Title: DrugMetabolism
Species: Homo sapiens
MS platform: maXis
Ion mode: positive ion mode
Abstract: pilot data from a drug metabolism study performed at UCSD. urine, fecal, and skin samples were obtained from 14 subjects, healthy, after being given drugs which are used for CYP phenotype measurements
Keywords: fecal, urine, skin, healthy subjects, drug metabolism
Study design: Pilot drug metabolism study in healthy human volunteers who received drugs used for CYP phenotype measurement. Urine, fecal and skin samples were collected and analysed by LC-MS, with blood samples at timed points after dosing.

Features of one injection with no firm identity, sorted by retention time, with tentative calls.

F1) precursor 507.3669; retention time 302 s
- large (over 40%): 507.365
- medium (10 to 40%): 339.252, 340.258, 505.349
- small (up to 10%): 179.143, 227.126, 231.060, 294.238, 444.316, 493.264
Best ion formula, uncertain: C30H51O6+. A better scan would help confirm this.

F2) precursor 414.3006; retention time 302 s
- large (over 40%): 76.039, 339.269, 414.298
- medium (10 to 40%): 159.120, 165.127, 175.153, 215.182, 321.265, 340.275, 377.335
Ion formula C26H40NO3+; adduct and structure open.

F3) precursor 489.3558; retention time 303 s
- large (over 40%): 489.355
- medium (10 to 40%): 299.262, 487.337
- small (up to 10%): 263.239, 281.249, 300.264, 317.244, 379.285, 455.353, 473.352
Best ion formula, uncertain: C30H49O5+. A better scan would help confirm this.

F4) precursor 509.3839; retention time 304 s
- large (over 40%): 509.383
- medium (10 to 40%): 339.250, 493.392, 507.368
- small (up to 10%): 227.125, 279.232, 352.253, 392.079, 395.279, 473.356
Best ion formula, uncertain: C30H53O6+.

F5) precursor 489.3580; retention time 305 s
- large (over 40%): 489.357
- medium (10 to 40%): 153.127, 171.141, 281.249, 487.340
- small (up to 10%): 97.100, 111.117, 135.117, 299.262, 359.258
Ion formula C30H49O5+; adduct and structure open.

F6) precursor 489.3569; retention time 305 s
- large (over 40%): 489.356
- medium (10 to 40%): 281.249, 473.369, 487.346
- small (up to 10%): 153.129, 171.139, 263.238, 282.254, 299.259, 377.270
Best ion formula, uncertain: C28H50NaO5+. Another ion of the same compound would help confirm this.

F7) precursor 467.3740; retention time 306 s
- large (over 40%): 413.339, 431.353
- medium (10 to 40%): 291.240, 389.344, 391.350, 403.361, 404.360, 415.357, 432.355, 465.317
Best ion formula, uncertain: C28H51O5+.

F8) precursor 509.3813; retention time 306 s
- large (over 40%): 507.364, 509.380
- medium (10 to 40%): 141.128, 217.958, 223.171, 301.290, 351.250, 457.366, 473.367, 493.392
Ion formula C30H53O6+; adduct and structure open. A better scan would help confirm this.

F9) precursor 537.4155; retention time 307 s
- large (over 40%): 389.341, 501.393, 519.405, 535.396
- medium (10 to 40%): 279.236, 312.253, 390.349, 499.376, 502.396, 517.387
Best ion formula, uncertain: C32H57O6+.

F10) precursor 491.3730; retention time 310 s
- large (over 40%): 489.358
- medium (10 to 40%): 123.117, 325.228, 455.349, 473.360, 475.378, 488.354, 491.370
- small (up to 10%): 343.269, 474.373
Ion formula C30H51O5+; adduct and structure open.

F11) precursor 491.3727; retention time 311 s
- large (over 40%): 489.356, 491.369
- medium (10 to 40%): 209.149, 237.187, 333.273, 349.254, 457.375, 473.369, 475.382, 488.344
Unassigned.

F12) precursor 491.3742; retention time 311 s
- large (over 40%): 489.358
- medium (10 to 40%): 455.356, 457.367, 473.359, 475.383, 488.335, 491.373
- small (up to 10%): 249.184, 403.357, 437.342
Ion C30H51O5+, likely [M+H]+ of C30H50O5; structure open.

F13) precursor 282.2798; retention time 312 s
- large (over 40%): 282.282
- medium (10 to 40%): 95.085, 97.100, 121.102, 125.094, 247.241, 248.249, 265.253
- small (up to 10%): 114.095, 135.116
Losses from the precursor: NH3 to 265.253, H2O + NH3 to 247.241. Candidate ion formulas, none certain: C18H36NO+ (score 0.73, explains 60%). If right, neutral C18H35NO, [M+H]+. Assuming C18H36NO+: fragments: 265.253 C18H33O+, 247.241 C18H31+, 135.116 C10H15+, 121.102 C9H13+, 97.100 C7H13+, 95.085 C7H11+.

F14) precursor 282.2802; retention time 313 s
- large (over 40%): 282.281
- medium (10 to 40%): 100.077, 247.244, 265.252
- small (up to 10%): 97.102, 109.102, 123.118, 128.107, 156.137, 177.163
Ion formula C18H36NO+; adduct and structure open. A better scan would help confirm this.

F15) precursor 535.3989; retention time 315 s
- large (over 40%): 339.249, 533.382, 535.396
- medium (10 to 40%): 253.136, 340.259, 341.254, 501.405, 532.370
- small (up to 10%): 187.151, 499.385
Not annotated.

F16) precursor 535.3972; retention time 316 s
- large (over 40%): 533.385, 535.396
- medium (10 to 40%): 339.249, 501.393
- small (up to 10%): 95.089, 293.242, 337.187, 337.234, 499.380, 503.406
Unknown.

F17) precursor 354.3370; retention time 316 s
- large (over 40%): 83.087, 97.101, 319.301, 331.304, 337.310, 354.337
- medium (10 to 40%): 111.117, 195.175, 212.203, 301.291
Ion C22H44NO2+, likely [M+H]+ of C22H43NO2; structure open.
Peaks: 97.101 = C7H13+ | 111.117 = C8H15+ | 195.175 = C13H23O+ loss of C9H21NO | 301.291 = C22H37+ loss of 2 H2O + NH3 | 319.301 = C22H39O+ loss of H2O + NH3 | 337.310 = C22H41O2+ loss of NH3 | 354.337 = C22H44NO2+ (precursor)

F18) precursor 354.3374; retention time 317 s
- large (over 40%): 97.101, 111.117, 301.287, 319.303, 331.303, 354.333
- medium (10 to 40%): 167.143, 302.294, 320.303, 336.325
Ion formula C22H44NO2+; adduct and structure open.

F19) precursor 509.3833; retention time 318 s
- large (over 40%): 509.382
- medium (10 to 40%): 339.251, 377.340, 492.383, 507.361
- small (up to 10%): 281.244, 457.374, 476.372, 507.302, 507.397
Best ion formula, uncertain: C30H53O6+. A better scan would help confirm this.

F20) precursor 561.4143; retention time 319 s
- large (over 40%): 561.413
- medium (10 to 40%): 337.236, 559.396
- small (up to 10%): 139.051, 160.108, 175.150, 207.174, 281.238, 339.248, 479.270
Best ion formula, uncertain: C32H58NaO6+. A better scan would help confirm this.

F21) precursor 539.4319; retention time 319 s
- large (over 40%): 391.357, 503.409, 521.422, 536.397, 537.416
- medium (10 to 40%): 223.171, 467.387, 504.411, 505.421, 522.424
Best ion formula, uncertain: C32H59O6+.

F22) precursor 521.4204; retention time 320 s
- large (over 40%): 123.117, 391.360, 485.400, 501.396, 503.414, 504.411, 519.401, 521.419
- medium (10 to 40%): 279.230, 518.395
Best ion formula, uncertain: C32H57O5+.

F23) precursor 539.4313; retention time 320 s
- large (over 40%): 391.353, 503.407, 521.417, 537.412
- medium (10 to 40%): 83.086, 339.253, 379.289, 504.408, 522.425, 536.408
Best ion formula, uncertain: C32H59O6+. A better scan would help confirm this.

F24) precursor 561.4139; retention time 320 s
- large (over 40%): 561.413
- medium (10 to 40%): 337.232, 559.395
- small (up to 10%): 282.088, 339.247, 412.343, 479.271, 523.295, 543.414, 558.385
Best ion formula, uncertain: C32H58NaO6+. A better scan would help confirm this.

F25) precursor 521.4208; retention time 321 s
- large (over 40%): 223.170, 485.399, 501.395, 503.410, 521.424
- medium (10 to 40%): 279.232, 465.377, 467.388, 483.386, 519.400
Best ion formula, uncertain: C32H57O5+.
Peaks: 223.170 = C14H23O2+ | 279.232 = C18H31O2+ | 467.388 = C32H51O2+ loss of 3 H2O | 485.399 = C32H53O3+ loss of 2 H2O | 503.410 = C32H55O4+ loss of H2O | 521.424 = C32H57O5+ (precursor)

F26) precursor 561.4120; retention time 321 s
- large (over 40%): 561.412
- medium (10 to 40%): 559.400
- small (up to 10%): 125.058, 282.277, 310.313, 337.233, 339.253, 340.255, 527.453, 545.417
Best ion formula, uncertain: C32H58NaO6+. A better scan would help confirm this.

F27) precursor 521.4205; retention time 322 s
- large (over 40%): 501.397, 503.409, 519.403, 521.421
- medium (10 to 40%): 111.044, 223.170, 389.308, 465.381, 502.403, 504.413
Best ion formula, uncertain: C32H57O5+.

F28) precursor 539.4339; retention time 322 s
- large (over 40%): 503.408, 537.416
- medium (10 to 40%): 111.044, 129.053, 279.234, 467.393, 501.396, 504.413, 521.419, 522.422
Best ion formula, uncertain: C32H59O6+. A better scan would help confirm this.

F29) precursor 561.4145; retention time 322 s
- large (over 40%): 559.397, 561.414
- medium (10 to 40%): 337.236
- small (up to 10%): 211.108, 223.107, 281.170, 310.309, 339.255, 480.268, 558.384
Best ion formula, uncertain: C32H58NaO6+. A better scan would help confirm this.

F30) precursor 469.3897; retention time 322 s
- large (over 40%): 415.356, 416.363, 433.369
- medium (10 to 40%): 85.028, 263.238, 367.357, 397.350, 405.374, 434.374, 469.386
Best ion formula, uncertain: C28H53O5+.
Peaks: 85.028 = C4H5O2+ | 263.238 = C18H31O+ | 367.357 = C24H47O2+ loss of C4H6O3 | 405.374 = C27H49O2+ loss of CH2O2 + H2O | 415.356 = C28H47O2+ loss of 3 H2O | 416.363 = C28H48O2+• | 433.369 = C28H49O3+ loss of 2 H2O | 469.386 = C28H53O5+ (precursor)
